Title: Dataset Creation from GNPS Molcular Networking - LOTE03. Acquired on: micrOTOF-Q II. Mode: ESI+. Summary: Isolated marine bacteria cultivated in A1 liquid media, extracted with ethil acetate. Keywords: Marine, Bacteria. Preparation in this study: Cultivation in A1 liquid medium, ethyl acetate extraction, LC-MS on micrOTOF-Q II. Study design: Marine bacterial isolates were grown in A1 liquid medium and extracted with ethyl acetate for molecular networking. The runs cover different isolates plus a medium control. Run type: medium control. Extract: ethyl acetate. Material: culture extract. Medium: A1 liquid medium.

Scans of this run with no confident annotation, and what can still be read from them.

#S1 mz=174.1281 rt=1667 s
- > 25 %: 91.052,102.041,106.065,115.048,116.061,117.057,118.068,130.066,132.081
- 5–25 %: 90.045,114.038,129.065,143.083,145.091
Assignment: Mass differences fit C5H8 to 106.065. Fragments with one fitting formula: 132.081 C9H10N+, 130.066 C9H8N+, 106.065 C7H8N+. Often a marker: 130.066 (indole methylene); isomers are possible. Formula: undetermined. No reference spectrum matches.

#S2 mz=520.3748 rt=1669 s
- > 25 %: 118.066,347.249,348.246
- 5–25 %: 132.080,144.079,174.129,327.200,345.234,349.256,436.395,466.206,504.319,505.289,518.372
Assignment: Fragments with one fitting formula: 174.129 C12H16N+, 132.080 C9H10N+, 118.066 C8H8N+. Formula: undetermined. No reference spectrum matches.

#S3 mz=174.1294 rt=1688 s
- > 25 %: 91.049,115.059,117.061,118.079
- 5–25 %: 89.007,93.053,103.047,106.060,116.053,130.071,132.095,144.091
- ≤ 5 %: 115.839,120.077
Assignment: Tentative composition C12H16N+. Some main peaks are unassigned, so the spectrum may be mixed.

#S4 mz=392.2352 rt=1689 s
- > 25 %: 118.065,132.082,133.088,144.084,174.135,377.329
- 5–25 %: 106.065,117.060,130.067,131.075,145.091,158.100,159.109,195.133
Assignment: Fragments with one fitting formula: 132.082 C9H10N+, 118.065 C8H8N+, 106.065 C7H8N+. Formula: undetermined. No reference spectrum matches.

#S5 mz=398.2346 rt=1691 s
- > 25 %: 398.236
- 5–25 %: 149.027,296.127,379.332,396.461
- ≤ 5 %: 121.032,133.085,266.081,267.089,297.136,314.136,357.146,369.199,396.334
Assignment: The ion is C24H32NO4+.

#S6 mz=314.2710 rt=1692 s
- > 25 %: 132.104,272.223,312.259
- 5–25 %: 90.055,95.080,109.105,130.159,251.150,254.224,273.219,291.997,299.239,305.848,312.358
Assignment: Ion C18H36NO3+, likely [M+H]+ of C18H35NO3; structure open. Some main peaks are unassigned, so the spectrum may be mixed.

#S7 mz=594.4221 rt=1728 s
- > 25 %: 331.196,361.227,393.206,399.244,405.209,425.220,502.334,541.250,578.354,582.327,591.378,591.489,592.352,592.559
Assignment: Formula: undetermined. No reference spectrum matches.

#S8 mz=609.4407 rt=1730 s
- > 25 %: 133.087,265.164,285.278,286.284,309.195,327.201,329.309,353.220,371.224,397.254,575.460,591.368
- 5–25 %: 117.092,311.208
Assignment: Fragments with one fitting formula: 133.087 C6H13O3+, 117.092 C6H13O2+. Often a marker: 133.087 (polyethylene glycol unit); isomers are possible. Formula: undetermined. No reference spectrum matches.
